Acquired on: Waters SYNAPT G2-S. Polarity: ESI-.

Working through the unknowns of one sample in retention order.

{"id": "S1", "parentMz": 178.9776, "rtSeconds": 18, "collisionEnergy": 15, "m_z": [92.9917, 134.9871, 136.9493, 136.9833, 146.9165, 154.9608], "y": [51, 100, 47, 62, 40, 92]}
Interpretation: Likely inorganic or metal-containing ion.

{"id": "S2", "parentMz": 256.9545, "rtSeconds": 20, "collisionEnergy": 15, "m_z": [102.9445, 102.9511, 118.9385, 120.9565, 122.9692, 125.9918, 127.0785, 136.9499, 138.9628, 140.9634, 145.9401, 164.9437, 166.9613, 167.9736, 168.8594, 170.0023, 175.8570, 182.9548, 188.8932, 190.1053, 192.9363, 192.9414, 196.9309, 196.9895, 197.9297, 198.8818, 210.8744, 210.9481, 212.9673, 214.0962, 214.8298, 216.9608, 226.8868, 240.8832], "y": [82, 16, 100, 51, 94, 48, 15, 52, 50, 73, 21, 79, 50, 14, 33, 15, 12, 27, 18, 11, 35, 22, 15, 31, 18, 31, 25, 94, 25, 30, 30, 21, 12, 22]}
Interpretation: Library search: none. Formula: undetermined. Neutral losses: C5H8 to 188.8932, C2H2O3 to 182.9548.

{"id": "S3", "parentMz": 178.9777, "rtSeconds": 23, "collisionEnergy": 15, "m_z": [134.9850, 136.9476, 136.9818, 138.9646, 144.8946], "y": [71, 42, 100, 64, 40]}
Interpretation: Likely inorganic or metal-containing ion. A better scan would help confirm this.

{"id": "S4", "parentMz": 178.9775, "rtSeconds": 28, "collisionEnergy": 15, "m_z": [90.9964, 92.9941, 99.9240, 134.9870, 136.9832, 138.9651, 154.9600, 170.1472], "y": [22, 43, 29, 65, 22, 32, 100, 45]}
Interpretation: Likely inorganic or metal-containing ion. A better scan would help confirm this.

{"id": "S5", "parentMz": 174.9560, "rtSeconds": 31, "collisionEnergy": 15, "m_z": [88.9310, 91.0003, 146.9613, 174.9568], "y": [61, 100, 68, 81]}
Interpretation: Ion formula probably CH5O6P2-. Some main peaks are unassigned, so the spectrum may be mixed.

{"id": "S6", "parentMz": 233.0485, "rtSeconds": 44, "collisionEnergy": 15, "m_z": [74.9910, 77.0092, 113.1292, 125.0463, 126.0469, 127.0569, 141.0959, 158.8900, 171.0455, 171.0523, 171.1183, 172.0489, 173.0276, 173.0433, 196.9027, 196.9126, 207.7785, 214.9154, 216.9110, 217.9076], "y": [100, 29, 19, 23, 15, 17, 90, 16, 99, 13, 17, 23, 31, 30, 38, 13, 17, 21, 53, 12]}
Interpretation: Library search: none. Formula: undetermined. Neutral losses: C2H4O2 to 173.0276.

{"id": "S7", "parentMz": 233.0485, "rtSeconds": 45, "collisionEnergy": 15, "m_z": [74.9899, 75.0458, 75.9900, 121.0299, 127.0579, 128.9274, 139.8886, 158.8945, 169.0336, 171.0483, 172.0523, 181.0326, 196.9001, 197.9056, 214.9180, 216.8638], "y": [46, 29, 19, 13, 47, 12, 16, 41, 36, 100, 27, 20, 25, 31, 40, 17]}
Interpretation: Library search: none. Formula: undetermined. Neutral losses: CH2O2 + H2O to 169.0336.

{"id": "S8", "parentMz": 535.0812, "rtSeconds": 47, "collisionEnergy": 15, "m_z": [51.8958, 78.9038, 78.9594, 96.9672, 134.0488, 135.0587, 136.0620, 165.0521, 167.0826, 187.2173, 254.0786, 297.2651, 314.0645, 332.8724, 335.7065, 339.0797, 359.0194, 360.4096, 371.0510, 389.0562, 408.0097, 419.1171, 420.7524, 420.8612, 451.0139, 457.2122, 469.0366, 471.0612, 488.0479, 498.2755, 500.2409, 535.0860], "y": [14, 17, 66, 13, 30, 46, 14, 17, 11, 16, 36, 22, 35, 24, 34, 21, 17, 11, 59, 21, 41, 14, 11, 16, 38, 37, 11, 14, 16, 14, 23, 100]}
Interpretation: Likely multiply charged ion. This ion alone may not settle the call.

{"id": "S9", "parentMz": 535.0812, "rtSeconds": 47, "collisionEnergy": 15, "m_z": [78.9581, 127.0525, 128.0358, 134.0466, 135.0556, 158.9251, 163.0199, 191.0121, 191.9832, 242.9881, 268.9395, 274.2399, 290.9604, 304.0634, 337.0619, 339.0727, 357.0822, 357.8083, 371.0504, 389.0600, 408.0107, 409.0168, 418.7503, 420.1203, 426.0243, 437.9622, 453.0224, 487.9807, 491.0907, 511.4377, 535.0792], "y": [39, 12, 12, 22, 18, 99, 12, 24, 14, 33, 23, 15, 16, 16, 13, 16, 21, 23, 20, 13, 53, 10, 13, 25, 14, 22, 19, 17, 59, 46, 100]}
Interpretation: Likely multiply charged ion. This ion alone may not settle the call.

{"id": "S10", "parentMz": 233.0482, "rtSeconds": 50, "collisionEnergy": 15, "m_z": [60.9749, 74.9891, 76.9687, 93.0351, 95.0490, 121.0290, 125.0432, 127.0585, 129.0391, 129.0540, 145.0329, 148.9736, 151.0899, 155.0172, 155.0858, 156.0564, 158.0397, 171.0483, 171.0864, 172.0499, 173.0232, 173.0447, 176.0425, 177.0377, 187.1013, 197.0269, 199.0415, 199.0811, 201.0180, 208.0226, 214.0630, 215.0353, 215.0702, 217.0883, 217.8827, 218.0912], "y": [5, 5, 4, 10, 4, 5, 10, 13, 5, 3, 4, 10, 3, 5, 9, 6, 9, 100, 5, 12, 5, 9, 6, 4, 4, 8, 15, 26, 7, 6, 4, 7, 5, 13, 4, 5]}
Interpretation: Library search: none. Formula candidates: C9H13O5S-, score 0.65. The first would be C9H14O5S as [M-H]-. Under C9H13O5S-: assigned ions: 197.0269 C9H9O3S-, 173.0447 C7H9O5-, 171.0483 C8H11O2S-, 155.0172 C7H7O2S-, 127.0585 C7H11S-, 125.0432 C7H9S-, 121.0290 C7H5O2-, 93.0351 C6H5O-, 60.9749 CHOS-.

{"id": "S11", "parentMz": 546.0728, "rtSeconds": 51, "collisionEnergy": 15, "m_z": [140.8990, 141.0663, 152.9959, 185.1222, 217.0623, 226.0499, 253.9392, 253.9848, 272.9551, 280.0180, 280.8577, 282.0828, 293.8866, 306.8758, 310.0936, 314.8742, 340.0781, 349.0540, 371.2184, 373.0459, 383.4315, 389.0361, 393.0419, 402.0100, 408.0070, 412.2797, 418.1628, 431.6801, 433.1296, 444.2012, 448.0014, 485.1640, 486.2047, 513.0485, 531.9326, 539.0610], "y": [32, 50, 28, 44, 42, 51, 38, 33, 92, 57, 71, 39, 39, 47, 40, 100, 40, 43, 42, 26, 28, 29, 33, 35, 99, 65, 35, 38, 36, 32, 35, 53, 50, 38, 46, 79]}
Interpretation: Likely multiply charged ion. This ion alone may not settle the call.

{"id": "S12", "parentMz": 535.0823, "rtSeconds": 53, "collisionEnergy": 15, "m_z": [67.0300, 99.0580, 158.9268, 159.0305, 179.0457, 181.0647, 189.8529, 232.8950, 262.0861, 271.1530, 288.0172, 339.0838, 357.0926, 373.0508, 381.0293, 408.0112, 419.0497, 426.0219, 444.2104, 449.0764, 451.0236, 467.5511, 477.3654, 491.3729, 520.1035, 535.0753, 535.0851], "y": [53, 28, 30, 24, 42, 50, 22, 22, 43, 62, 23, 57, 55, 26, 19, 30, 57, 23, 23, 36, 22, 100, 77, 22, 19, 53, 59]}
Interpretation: Likely multiply charged ion. This ion alone may not settle the call.

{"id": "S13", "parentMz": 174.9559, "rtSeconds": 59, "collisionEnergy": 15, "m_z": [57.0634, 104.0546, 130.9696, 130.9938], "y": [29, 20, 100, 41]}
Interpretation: Ion formula probably CH5O6P2-.

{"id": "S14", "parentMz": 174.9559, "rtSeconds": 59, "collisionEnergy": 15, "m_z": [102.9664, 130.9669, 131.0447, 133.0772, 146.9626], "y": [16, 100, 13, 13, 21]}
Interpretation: Likely inorganic or metal-containing ion.

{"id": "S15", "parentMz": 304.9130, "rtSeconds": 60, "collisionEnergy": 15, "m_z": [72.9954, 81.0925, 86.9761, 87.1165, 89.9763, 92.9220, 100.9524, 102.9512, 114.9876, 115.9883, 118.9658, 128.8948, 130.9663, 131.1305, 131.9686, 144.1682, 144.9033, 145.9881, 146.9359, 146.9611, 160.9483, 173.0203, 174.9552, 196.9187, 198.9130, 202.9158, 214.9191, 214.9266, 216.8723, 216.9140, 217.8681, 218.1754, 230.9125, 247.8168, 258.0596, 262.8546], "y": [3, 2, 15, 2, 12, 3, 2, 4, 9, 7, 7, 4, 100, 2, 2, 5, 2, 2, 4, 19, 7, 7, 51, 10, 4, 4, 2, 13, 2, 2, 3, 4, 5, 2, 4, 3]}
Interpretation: Likely inorganic or metal-containing ion.

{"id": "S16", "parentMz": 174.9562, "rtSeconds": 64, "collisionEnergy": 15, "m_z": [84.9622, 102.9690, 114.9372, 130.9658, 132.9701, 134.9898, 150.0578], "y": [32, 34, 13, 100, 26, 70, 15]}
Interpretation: Ion formula probably CH5O6P2-. Some main peaks are unassigned, so the spectrum may be mixed.
